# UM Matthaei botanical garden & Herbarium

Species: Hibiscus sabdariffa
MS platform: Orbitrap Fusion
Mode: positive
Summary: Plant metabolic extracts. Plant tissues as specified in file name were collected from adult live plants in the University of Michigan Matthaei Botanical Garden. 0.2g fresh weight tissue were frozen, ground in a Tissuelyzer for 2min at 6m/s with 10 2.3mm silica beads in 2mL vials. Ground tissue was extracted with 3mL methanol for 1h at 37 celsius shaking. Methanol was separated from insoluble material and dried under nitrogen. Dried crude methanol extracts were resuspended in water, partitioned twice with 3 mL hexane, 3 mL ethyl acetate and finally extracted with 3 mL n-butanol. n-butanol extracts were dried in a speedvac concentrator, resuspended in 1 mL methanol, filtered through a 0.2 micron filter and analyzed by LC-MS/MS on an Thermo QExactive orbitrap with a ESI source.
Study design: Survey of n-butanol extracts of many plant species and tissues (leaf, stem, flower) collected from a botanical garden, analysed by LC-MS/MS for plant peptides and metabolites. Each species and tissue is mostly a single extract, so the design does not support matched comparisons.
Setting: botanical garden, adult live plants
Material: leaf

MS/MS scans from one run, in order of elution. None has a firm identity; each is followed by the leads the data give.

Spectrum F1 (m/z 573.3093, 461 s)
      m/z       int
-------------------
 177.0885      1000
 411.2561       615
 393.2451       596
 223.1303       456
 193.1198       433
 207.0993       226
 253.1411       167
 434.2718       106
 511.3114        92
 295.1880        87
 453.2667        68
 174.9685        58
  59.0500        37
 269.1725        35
Precursor loses C6H10O5 to 411.2561, C6H12O6 to 393.2451. No confident formula. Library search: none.

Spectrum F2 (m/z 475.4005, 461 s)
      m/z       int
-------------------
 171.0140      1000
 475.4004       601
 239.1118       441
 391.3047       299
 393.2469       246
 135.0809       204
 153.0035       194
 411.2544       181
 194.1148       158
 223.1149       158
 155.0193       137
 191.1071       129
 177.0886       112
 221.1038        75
By mass alone: 135.0809 C9H11O+. No confident formula. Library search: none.

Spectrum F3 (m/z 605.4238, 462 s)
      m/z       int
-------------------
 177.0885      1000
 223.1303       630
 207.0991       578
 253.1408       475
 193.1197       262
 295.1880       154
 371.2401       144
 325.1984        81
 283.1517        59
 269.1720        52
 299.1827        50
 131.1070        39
[M+Na]+ of C30H62O10; a weak lead is Polidocanol, CCCCCCCCCCCCOCCOCCOCCOCCOCCOCCOCCOCCOCCO or something close to it. Another ion of the same compound would help confirm this. Confidence 0.55.
Fragment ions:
- 269.1720 C13H26NaO4+
- 299.1827 C14H28NaO5+
- 371.2401 C18H36NaO6+

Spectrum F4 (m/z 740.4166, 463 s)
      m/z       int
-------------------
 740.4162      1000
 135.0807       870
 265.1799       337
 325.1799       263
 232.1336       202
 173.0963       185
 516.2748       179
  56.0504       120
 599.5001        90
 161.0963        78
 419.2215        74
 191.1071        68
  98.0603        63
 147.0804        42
Tentative composition C45H58NO8+. Confidence 0.59.
Fragment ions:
- 56.0504 C3H6N+
- 98.0603 C5H8NO+
- 135.0807 C9H11O+
- 147.0804 C10H11O+
- 161.0963 C11H13O+
- 173.0963 C12H13O+
- 191.1071 C12H15O2+
- 232.1336 C14H18NO2+
- 265.1799 C16H25O3+
- 325.1799 C21H25O3+
- 419.2215 C27H31O4+
- 516.2748 C32H38NO5+
- 740.4162 precursor

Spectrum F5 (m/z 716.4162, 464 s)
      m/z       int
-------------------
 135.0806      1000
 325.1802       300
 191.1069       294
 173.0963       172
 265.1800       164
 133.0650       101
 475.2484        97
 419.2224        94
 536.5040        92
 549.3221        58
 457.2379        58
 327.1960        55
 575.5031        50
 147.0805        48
[M+NH4]+ of C43H54O8; a weak lead is CCCCOCC(O)COc1ccc(C(C)(C)c2ccc(OCC(O)COc3ccc(C(C)(C)c4ccc(OCC5CO5)cc4)cc3)cc2)cc1 or something close to it. Class: Benzene and substituted derivatives. Confidence 0.51.
Fragment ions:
- 133.0650 C9H9O+
- 135.0806 C9H11O+
- 147.0805 C10H11O+
- 173.0963 C12H13O+
- 191.1069 C12H15O2+
- 265.1800 C16H25O3+
- 325.1802 C21H25O3+
- 327.1960 C21H27O3+
- 419.2224 C27H31O4+
- 457.2379 C30H33O4+
- 475.2484 C30H35O5+
- 549.3221 C34H45O6+ loss of C9H13NO2
Structure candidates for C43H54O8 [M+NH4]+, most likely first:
- CCCCOCC(O)COc1ccc(C(C)(C)c2ccc(OCC(O)COc3ccc(C(C)(C)c4ccc(OCC5CO5)cc4)cc3)cc2)cc1: 0.37
- CC(C)COCC(O)COc1ccc(C(C)(C)c2ccc(OCC(O)COc3ccc(C(C)(C)c4ccc(OCC5CO5)cc4)cc3)cc2)cc1: 0.15
- none of these: 0.48

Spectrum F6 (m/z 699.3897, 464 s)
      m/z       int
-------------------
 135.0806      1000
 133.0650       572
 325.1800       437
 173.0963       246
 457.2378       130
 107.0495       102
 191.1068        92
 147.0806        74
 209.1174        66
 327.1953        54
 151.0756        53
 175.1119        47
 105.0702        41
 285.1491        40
[M+H]+ of C43H54O8; a weak lead is CCCCOCC(O)COc1ccc(C(C)(C)c2ccc(OCC(O)COc3ccc(C(C)(C)c4ccc(OCC5CO5)cc4)cc3)cc2)cc1 or something close to it. Class: Benzene and substituted derivatives. Confidence 0.52.
Fragment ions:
- 105.0702 C8H9+
- 107.0495 C7H7O+
- 133.0650 C9H9O+
- 135.0806 C9H11O+
- 147.0806 C10H11O+
- 151.0756 C9H11O2+
- 173.0963 C12H13O+
- 175.1119 C12H15O+
- 191.1068 C12H15O2+
- 209.1174 C12H17O3+
- 285.1491 C18H21O3+
- 325.1800 C21H25O3+
- 327.1953 C21H27O3+
- 457.2378 C30H33O4+
Structure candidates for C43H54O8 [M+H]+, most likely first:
- CCCCOCC(O)COc1ccc(C(C)(C)c2ccc(OCC(O)COc3ccc(C(C)(C)c4ccc(OCC5CO5)cc4)cc3)cc2)cc1: 0.40
- CC(C)COCC(O)COc1ccc(C(C)(C)c2ccc(OCC(O)COc3ccc(C(C)(C)c4ccc(OCC5CO5)cc4)cc3)cc2)cc1: 0.12
- none of these: 0.48

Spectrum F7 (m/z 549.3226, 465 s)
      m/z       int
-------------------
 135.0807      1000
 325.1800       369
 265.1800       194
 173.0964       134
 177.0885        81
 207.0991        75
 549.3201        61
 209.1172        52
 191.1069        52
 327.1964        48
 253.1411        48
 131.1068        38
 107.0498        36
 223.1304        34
Tentative composition C34H45O6+. Confidence 0.54.
Fragment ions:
- 135.0807 C9H11O+
- 173.0964 C12H13O+
- 191.1069 C12H15O2+
- 209.1172 C12H17O3+
- 265.1800 C16H25O3+
- 325.1800 C21H25O3+
- 327.1964 C21H27O3+
- 549.3201 precursor

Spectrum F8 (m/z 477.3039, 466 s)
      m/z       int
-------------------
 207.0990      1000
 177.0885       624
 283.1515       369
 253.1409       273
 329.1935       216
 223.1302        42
No confident formula. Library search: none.
